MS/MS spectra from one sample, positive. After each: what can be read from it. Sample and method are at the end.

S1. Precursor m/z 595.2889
95.0837:38 98.9843:53[H4O4P+] 107.0877:52 121.1011:73[C9H13+] 123.1162:52[C9H15+] 133.1027:52 135.1170:59[C10H15+] 137.0597:59[C8H9O2+] 149.1354:52 155.0111:173[C3H8O5P+] 163.1502:64 173.0233:52 261.0388:47[C13H9O6+] 261.2225:146[C18H29O+] 317.2468:41[C21H33O2+] 335.0721:87 335.2570:999[C21H35O3+] 336.2596:295 437.1908:48
Annotation: Probably LPI 18:3, C27H47O12P, as [M+H]+. Retention time: 386 s.

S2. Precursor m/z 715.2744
137.0600:115[C8H9O2+] 145.0283:260[C9H5O2+] 151.0776:53 177.0548:999[C10H9O3+] 177.0886:53 178.0573:117 306.2781:74 358.1638:57
Annotation: Ion formula probably C40H43O12+. Likely class: Dibenzylbutane lignans. Retention time: 386 s.

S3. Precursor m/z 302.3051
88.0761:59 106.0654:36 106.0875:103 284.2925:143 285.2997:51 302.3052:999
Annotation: Ion formula C18H40NO2+; adduct and structure open. Retention time: 391 s.

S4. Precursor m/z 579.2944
81.0719:44 95.0850:70[C7H11+] 98.9854:121 109.0979:28 121.1017:37 123.1160:71[C9H15+] 135.1159:29 137.1316:63 147.1174:54[C11H15+] 151.1486:40 155.0102:999[C3H8O5P+] 156.0131:58 161.1314:47 243.0265:24 245.2273:143[C18H29+] 263.2372:344[C18H31O+] 264.2418:60 317.0627:66[C9H18O10P+] 337.2715:323 338.2774:69 339.2735:23 425.2888:23
Annotation: Ion formula probably C27H48O11P+. Likely class: Glycerophospholipids. Retention time: 403 s.

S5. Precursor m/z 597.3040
81.0710:16 95.0865:29 98.9853:48 107.0858:14 109.1004:23 121.1016:14 123.1165:19 133.0995:15 137.1329:21 147.1167:16 155.0106:128[C3H8O5P+] 173.0208:48[C3H10O6P+] 175.1478:13 245.2274:24 261.0359:47 263.2357:60 317.0615:16 319.2620:13 335.0729:40[C9H20O11P+] 337.2737:999[C21H37O3+] 338.2770:236 339.2795:23
Annotation: Tentatively the lipid LPI 18:2 (C27H49O12P, [M+H]+). Retention time: 404 s.

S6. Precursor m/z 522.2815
81.0712:27 88.0400:65[C3H6NO2+] 95.0857:59[C7H11+] 98.9849:70[H4O4P+] 106.0505:48[C3H8NO3+] 107.0833:20 133.0982:25 135.1197:20 137.1309:22 155.0103:158[C3H8O5P+] 163.1463:24 173.0206:117[C3H10O6P+] 184.0732:723[C5H15NO4P+] 185.0761:46 245.2255:43 263.2360:117 264.2379:26 337.2166:27 337.2733:999[C21H37O3+] 338.2764:259 339.2766:32 350.2697:104[C21H36NO3+]
Annotation: Tentatively the lipid LPS 18:2 (C24H44NO9P, [M+H]+). Retention time: 407 s.

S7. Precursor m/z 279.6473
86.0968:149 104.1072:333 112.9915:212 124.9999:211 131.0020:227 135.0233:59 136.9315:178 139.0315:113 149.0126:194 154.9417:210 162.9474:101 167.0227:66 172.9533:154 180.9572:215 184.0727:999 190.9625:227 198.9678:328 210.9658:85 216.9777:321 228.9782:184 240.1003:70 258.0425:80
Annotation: Likely inorganic or metal-containing ion. A better scan would help confirm this. Retention time: 416 s.

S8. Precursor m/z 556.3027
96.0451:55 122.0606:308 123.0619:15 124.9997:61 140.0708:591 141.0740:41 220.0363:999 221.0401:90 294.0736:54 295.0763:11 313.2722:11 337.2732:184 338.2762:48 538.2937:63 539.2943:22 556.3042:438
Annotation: Small ions: 140.0708 C7H10NO2+, 122.0606 C7H8NO+. Retention time: 420 s.

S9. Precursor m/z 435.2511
81.0702:146[C6H9+] 83.0855:61[C6H11+] 95.0863:271[C7H11+] 97.1025:49 98.9850:475[H4O4P+] 107.0860:107[C8H11+] 109.1011:128[C8H13+] 121.1017:83[C9H13+] 123.1166:96[C9H15+] 133.1007:111[C10H13+] 135.1183:64 137.1302:74 147.1167:106[C11H15+] 149.1322:66[C11H17+] 155.0109:578[C3H8O5P+] 163.1466:58 173.0196:167 245.2260:133[C18H29+] 263.2363:278[C18H31O+] 264.2397:75 337.2735:999[C21H37O3+ (loss of H3PO4)] 338.2763:260
Annotation: Tentatively the lipid LPA 18:2 (C21H39O7P, [M+H]+). Retention time: 438 s.

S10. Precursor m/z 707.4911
247.2066:22[C17H27O+] 291.2333:37[C19H31O2+] 707.4927:999[C35H72NaO12+ precursor]
Annotation: Ion C35H72NaO12+, likely [M+Na]+ of C35H72O12; structure open. Likely class: Organooxygen compounds. Another ion of the same compound would help confirm this. Retention time: 489 s.

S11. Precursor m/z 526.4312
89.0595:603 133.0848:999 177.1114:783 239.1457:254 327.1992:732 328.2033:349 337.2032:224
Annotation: Ion formula C27H60NO8+; adduct and structure open. A better scan would help confirm this. Retention time: 494 s.

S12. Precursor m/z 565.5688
281.2964:131[C18H37N2+] 282.2798:824[C18H36NO+] 283.2776:107 299.3048:256[C18H39N2O+] 300.2985:54 309.3260:173[C20H41N2+] 310.3112:999[C20H40NO+] 311.3173:218 312.3197:55 327.3366:266[C20H43N2O+] 423.3443:62 565.5612:147[C36H73N2O2+ precursor]
Annotation: [M+H]+ of C36H72N2O2; a weak lead is N-[2-(hexadecanoylamino)ethyl]octadecanamide, CCCCCCCCCCCCCCCCCC(=O)NCCNC(=O)CCCCCCCCCCCCCCC or something close to it. Likely class: Fatty Acyls. Retention time: 556 s.
Possible structures for C36H72N2O2 [M+H]+ (probability): N-[2-(hexadecanoylamino)ethyl]octadecanamide, CCCCCCCCCCCCCCCCCC(=O)NCCNC(=O)CCCCCCCCCCCCCCC: 0.43 | other: 0.57

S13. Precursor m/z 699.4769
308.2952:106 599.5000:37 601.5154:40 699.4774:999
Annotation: Ion formula probably C39H70O8P+. The selected precursor is its M+2 isotope peak. Retention time: 575 s.

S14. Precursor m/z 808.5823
86.0982:58 146.9823:686[C2H5NaO4P+] 265.2537:65[C18H33O+] 467.2589:77 603.5373:270 604.5369:155 625.5203:569[C41H69O4+] 626.5167:234 627.5241:80 749.5090:499[C41H75NaO8P+ (loss of C3H9N)] 750.5135:250 806.5648:77 808.5822:999[C44H84NNaO8P+ precursor]
Annotation: Ion C44H84NNaO8P+, likely [M+Na]+ of C44H84NO8P; structure open. Likely class: Glycerophospholipids. Retention time: 575 s.

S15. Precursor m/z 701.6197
105.0683:35 308.2861:53 355.2967:88[C20H39N2O3+] 356.3012:43 365.1083:35 384.3258:999[C26H42NO+] 385.3263:211 386.3265:40 401.3527:549[C26H45N2O+] 402.3541:97 403.3569:34 601.5206:64[C39H69O4+] 665.5970:267[C44H77N2O2+ (loss of 2 H2O)] 666.6058:182[C44H78N2O2+•] 698.4821:37 698.9652:88 699.4575:46 699.4980:44 699.9658:93
Annotation: Ion formula probably C44H81N2O4+. Likely class: Fatty Acyls. Retention time: 581 s.
Possible structures for C44H80N2O4 [M+H]+ (probability): CCCCCCC(O)CCCCCCCCCCC(=O)NCc1cccc(CNC(=O)CCCCCCCCCCC(O)CCCCCC)c1: 0.28 | CCCCCCC(O)CCCCCCCCCCC(=O)NCc1ccc(CNC(=O)CCCCCCCCCCC(O)CCCCCC)cc1: 0.17 | CCCCCCCC(O)CCCCCCCCCC(=O)NCc1cccc(CNC(=O)CCCCCCCCCC(O)CCCCCCC)c1: 0.03 | other: 0.52

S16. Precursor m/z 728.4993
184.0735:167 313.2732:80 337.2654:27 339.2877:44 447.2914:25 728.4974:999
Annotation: Ranked ion formulas (unconfirmed): C45H66N3O5+, score 0.12. Retention time: 585 s.

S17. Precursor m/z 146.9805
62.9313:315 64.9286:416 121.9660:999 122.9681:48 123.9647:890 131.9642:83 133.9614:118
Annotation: Likely inorganic or metal-containing ion. Retention time: 595 s.

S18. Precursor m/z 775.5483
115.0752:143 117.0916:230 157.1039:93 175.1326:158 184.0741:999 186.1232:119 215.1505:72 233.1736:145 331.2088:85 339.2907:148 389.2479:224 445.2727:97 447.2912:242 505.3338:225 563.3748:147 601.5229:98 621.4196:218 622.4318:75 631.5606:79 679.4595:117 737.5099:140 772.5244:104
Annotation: Small ions: 117.0916 C6H13O2+, 115.0752 C6H11O2+. Retention time: 611 s.

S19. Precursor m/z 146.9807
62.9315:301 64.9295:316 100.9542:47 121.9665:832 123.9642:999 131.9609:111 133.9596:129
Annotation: Likely inorganic or metal-containing ion. Retention time: 626 s.

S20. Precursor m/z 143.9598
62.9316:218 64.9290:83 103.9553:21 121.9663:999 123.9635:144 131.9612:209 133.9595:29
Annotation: Likely inorganic or metal-containing ion. Retention time: 631 s.

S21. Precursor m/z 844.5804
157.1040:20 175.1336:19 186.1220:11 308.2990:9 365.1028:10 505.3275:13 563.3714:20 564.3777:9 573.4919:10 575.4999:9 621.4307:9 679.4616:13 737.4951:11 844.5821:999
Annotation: Ion formula probably C47H84NNaO8P+. Another ion of the same compound would help confirm this. Retention time: 634 s.

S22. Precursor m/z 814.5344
87.0449:15[C4H7O2+] 146.9806:11 184.0727:271[C5H15NO4P+] 185.0746:23 200.1190:13 203.1268:13 417.2481:23 475.2879:27 476.2932:22[C27H43NO4P+] 533.3331:14 591.3754:14 649.4135:14 707.4622:18 765.5020:15 791.5350:25 792.0331:26 792.5302:12 812.6263:24 814.5351:999[C47H77NO8P+ precursor]
Annotation: Ion formula probably C47H77NO8P+. A better scan would help confirm this. Retention time: 639 s.

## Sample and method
Source given for the study: food metagenome
Mass spectrometer: maXis
Study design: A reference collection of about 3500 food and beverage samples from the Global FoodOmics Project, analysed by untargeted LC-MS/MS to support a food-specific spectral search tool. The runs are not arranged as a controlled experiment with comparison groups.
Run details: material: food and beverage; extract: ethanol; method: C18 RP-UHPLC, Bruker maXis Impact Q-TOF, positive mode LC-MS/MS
Dataset: Global Foodomics dataset 3500
